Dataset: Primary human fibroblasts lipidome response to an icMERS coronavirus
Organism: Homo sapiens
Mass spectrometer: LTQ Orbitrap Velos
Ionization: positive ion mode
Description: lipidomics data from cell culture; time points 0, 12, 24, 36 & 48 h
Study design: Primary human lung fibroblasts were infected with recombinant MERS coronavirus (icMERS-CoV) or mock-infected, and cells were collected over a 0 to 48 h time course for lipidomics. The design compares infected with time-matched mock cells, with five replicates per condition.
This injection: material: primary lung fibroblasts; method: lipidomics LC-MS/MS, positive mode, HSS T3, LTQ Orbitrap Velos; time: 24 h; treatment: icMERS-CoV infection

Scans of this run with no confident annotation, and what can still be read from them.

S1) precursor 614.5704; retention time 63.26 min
109.101=34
133.086=43
188.957=31
201.915=31
264.269=999 C18H34N+
292.301=237 C20H38N+
483.537=51
533.917=31
Best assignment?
Best ion formula, uncertain: C37H76NO5+. Class: Glycerolipids. This scan alone may not settle the call.

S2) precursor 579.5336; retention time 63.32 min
95.085=326 C7H11+
96.089=12
97.101=138 C7H13+
109.101=238 C8H13+
110.104=12
111.117=64 C8H15+
123.117=154 C9H15+
125.133=23 C9H17+
137.133=78 C10H17+
151.148=34 C11H19+
165.164=24 C12H21+
179.179=10
221.227=23 C16H29+
239.237=130 C16H31O+
240.240=13
249.258=23 C18H33+
267.268=82 C18H35O+
579.535=999 precursor
What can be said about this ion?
Best ion formula, uncertain: C37H71O4+.

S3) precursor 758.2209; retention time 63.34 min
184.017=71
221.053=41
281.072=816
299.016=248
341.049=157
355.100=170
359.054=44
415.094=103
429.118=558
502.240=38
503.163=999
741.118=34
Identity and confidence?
Reads as siloxane background ion. This scan alone may not settle the call.

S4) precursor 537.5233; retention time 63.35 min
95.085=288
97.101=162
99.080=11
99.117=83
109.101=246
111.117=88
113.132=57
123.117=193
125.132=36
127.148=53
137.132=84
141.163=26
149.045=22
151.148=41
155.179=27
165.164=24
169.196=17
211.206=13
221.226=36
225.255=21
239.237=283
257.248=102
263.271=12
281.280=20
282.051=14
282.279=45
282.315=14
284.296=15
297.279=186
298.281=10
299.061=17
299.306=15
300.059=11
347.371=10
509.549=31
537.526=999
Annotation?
Formula candidates: C35H69O3+ (93% of fragment height). The first would be C35H68O3 as [M+H]+. Assuming C35H69O3+: peaks explained: 297.279 C19H37O2+, 257.248 C16H33O2+, 239.237 C16H31O+, 221.226 C16H29+, 211.206 C14H27O+, 169.196 C12H25+, 165.164 C12H21+, 155.179 C11H23+, 151.148 C11H19+, 141.163 C10H21+, 137.132 C10H17+, 127.148 C9H19+, 125.132 C9H17+, 123.117 C9H15+, 113.132 C8H17+, 111.117 C8H15+, 109.101 C8H13+, 99.117 C7H15+, 97.101 C7H13+, 95.085 C7H11+. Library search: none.

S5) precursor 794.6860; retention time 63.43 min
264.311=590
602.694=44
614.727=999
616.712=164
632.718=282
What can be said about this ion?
Composition C48H92NO7+; not identified further. This scan alone may not settle the call. Some main peaks are unassigned, so the spectrum may be mixed.

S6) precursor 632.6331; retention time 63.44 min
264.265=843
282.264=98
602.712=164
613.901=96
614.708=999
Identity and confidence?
Best ion formula, uncertain: C42H82NO2+. Some main peaks are unassigned, so the spectrum may be mixed.

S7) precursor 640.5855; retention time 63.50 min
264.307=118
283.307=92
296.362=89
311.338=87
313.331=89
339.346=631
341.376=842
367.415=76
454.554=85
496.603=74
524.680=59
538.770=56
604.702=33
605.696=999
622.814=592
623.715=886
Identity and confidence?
Best ion formula, uncertain: C39H78NO5+. This scan alone may not settle the call. Some main peaks are unassigned, so the spectrum may be mixed.

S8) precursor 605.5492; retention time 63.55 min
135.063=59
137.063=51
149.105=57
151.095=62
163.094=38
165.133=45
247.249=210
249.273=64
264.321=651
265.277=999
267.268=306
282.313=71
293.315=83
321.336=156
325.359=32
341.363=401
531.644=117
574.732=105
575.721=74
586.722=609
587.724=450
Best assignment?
Best ion formula, uncertain: C39H73O4+. This scan alone may not settle the call.

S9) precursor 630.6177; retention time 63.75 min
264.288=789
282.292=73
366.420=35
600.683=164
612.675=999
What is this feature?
Composition C42H80NO2+; not identified further. This scan alone may not settle the call. Some main peaks are unassigned, so the spectrum may be mixed.

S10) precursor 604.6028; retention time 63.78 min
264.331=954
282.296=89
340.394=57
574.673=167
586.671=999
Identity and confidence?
Composition C40H78NO2+; not identified further. This scan alone may not settle the call. Some main peaks are unassigned, so the spectrum may be mixed.

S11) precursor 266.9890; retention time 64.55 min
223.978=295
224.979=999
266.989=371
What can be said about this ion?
Reads as inorganic or metal-containing ion.

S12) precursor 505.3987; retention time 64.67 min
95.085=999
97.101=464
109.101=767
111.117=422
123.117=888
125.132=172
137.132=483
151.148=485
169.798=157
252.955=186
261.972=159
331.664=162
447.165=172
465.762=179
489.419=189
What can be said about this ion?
By mass alone: 151.148 C11H19+, 137.132 C10H17+, 125.132 C9H17+, 123.117 C9H15+, 111.117 C8H15+, 109.101 C8H13+, 97.101 C7H13+, 95.085 C7H11+. No confident formula. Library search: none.

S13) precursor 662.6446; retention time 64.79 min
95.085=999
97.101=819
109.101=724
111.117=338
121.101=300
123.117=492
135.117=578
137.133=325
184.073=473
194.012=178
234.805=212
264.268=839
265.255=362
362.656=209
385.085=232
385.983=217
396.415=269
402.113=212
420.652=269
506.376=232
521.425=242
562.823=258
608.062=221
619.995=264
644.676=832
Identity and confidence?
By mass alone: 135.117 C10H15+, 123.117 C9H15+, 121.101 C9H13+, 111.117 C8H15+, 109.101 C8H13+, 97.101 C7H13+, 95.085 C7H11+. No confident formula. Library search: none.

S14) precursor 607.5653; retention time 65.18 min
137.015=98
151.085=74
165.083=38
179.128=40
193.124=44
249.173=243
267.210=999 C20H27+
323.286=67
325.319=62
551.360=53
Best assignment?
Composition C39H75O4+; not identified further. Class: Glycerolipids. This scan alone may not settle the call.

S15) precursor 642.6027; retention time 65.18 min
146.154=38
264.268=999 C18H34N+
292.300=248 C20H38N+
496.546=45 C33H70NO+
497.548=148
Annotation?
Likely the lipid Cer 39:0;O4 (C39H79NO5, [M+H]+).

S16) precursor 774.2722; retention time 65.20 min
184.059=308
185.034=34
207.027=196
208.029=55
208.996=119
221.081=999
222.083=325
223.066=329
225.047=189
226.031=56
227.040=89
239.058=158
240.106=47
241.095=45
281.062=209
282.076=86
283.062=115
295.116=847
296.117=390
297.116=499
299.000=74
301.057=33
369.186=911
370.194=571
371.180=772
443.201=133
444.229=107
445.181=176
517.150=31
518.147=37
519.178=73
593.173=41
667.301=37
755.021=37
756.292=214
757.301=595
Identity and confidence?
Reads as siloxane background ion. This scan alone may not settle the call.
